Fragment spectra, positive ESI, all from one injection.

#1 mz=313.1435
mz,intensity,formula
91.055,772,C7H7+
121.028,21,
149.023,999,C8H5O3+
205.086,275,C12H13O3+
239.070,44,C15H11O3+
313.144,357,C19H21O4+ (precursor)
[M+H]+ of C19H20O4; probably Benzyl butyl phthalate, CCCCOC(=O)c1ccccc1C(=O)OCc1ccccc1 or a near isomer. Class: Benzene and substituted derivatives. Confidence 0.81. Eluted at 1.0 min.
Structure candidates for C19H20O4 [M+H]+, most likely first: Benzyl butyl phthalate, CCCCOC(=O)c1ccccc1C(=O)OCc1ccccc1: 0.45 | none of these: 0.55

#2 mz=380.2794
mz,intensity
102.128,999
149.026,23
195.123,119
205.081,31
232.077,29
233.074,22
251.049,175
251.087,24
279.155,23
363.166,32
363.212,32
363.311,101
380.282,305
By mass alone: 102.128 C6H16N+. Formula candidates: C22H38NO4+ (29% of fragment height). Eluted at 1.4 min.

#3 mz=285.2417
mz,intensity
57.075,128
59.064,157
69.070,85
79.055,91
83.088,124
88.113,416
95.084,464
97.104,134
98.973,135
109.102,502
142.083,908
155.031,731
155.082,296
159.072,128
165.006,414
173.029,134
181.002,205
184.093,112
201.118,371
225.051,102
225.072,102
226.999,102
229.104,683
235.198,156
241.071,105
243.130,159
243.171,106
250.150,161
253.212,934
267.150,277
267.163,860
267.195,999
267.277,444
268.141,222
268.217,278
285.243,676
Best ion formula, uncertain: C17H33O3+. A better scan would help confirm this. Eluted at 1.5 min.

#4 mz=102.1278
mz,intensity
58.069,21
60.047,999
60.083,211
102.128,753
Best ion formula, uncertain: C6H16N+. Eluted at 1.7 min.

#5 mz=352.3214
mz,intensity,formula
57.075,14,
59.062,46,
69.069,22,C5H9+
74.097,313,C4H12N+
81.072,38,
83.081,24,
95.083,42,
96.083,15,
102.091,15,C5H12NO+
105.066,16,
107.082,16,
109.101,44,C8H13+
119.092,25,
123.084,17,
131.068,20,
139.112,43,C9H15O+
149.022,23,
155.098,38,
161.128,24,
177.164,15,C13H21+
209.123,17,
209.188,17,C14H25O+
210.128,22,
226.202,23,
250.128,24,
251.209,18,
310.158,20,
310.232,20,
311.177,34,
317.281,41,
334.283,21,
334.303,14,
335.175,25,
335.214,28,
335.295,346,C22H39O2+
352.320,999,C22H42NO2+ (precursor)
Best ion formula, uncertain: C22H42NO2+. Confidence 0.85. Eluted at 2.3 min.

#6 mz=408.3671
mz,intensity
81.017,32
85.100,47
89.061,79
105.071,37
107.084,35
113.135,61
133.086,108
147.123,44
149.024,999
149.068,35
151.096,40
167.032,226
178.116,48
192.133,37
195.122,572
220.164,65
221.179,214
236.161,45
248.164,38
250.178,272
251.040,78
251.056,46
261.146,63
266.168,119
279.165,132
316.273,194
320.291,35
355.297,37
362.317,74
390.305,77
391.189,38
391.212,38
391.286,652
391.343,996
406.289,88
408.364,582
Best ion formula, uncertain: C22H50NO5+. A better scan would help confirm this. Eluted at 2.8 min.

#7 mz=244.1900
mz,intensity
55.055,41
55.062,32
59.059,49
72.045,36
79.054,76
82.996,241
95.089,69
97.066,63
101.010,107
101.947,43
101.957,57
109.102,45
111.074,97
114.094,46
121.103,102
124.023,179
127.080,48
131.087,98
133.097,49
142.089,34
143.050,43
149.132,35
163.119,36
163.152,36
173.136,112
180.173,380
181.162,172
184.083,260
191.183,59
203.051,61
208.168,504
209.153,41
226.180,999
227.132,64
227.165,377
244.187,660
Losses from the precursor: H2O to 226.180, 2 H2O to 208.168, CH2O2 + H2O to 180.173. Formula candidates: C13H26NO3+ (43% of fragment height). Top candidate: [M+H]+ of C13H25NO3. If C13H26NO3+: assigned ions: 227.165 C13H23O3+, 226.180 C13H24NO2+, 209.153 C13H21O2+, 208.168 C13H22NO+, 180.173 C12H22N+, 79.054 C6H7+, 55.055 C4H7+. Eluted at 3.0 min.

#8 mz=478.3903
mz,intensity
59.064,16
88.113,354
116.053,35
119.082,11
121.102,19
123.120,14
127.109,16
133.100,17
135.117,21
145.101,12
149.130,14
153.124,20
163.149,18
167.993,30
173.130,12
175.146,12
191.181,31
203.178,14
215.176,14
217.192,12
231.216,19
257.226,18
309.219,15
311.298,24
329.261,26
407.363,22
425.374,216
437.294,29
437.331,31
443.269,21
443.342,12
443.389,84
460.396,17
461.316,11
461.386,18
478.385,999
Best ion formula, uncertain: C29H52NO4+. Eluted at 3.1 min.

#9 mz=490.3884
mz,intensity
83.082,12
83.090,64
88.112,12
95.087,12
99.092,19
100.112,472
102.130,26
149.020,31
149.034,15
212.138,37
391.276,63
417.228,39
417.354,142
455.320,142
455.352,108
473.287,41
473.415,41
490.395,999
Losses from the precursor: H2O + NH3 to 455.352. By mass alone: 100.112 C6H14N+. Eluted at 3.7 min.

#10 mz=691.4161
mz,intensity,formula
301.139,304,C16H22NaO4+
354.337,26,
413.266,999,
691.417,281,C40H60NaO8+ (precursor)
Best ion formula, uncertain: C40H60NaO8+. Confidence 0.68. Eluted at 3.9 min.

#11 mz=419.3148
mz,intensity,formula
57.072,36,
71.086,117,C5H11+
85.103,44,
121.030,22,
127.149,80,C9H19+
149.023,519,C8H5O3+
167.032,20,
275.163,118,C17H23O3+
293.177,104,
360.324,65,
384.166,17,
401.375,13,
402.364,18,
419.316,999,C26H43O4+ (precursor)
Best ion formula, uncertain: C26H43O4+. This ion alone may not settle the call. Confidence 0.77. Eluted at 4.5 min.

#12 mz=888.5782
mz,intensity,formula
385.272,767,
387.290,363,C25H39O3+
389.303,999,C25H41O3+
611.501,240,
699.530,55,
853.540,109,C50H78O9P+
871.546,444,C50H80O10P+
888.573,775,C50H83NO10P+ (precursor)
Best ion formula, uncertain: C50H83NO10P+. Eluted at 5.2 min.

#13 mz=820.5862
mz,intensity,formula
184.073,781,C5H15NO4P+
679.567,999,C45H75O4+
762.599,101,
818.001,28,
Best ion formula, uncertain: C47H83NO8P+. Confidence 0.55. Eluted at 6.9 min.

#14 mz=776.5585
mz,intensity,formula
294.315,51,C20H40N+
307.300,51,C21H39O+
385.274,901,C25H37O3+
392.293,648,
466.327,24,
508.283,90,C27H43NO6P+
635.541,374,C43H71O3+
758.545,61,C45H77NO6P+
776.559,999,C45H79NO7P+ (precursor)
Tentatively the lipid PE O-40:7 (C45H78NO7P, [M+H]+). Confidence 0.51. Eluted at 7.1 min.

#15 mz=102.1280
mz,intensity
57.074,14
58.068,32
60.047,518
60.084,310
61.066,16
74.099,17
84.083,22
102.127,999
Best ion formula, uncertain: C6H16N+. Eluted at 7.8 min.

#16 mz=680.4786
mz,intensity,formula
439.203,39,
495.263,186,C30H40O4P+
551.330,201,C34H48O4P+
607.389,293,C38H56O4P+
663.454,999,C42H64O4P+
680.479,228,C42H67NO4P+ (precursor)
[M+NH4]+ of C42H63O4P; probably Tris(2,4-di-tert-butylphenyl)phosphate, CC(C)(C)c1ccc(OP(=O)(Oc2ccc(C(C)(C)C)cc2C(C)(C)C)Oc2ccc(C(C)(C)C)cc2C(C)(C)C)c(C(C)(C)C)c1 or a near isomer. Class: Organic phosphoric acids and derivatives. Confidence 0.78. Eluted at 7.9 min.
Structure candidates for C42H63O4P [M+NH4]+, most likely first: Tris(2,4-di-tert-butylphenyl)phosphate, CC(C)(C)c1ccc(OP(=O)(Oc2ccc(C(C)(C)C)cc2C(C)(C)C)Oc2ccc(C(C)(C)C)cc2C(C)(C)C)c(C(C)(C)C)c1: 0.42 | tris(3,5-ditert-butylphenyl) phosphate, CC(C)(C)c1cc(OP(=O)(Oc2cc(C(C)(C)C)cc(C(C)(C)C)c2)Oc2cc(C(C)(C)C)cc(C(C)(C)C)c2)cc(C(C)(C)C)c1: 0.04 | none of these: 0.54

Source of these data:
Species: Mus musculus
Method: QTOF positive mode
Treatment: adipocyte conditioned medium, BSA
Genotype: wild type
Material: macrophages
Project: Metabolomics Workbench ST000684 - GNPS - Effect of fatty acids on macrophage (wild type versus knockout) lipid levels
Repository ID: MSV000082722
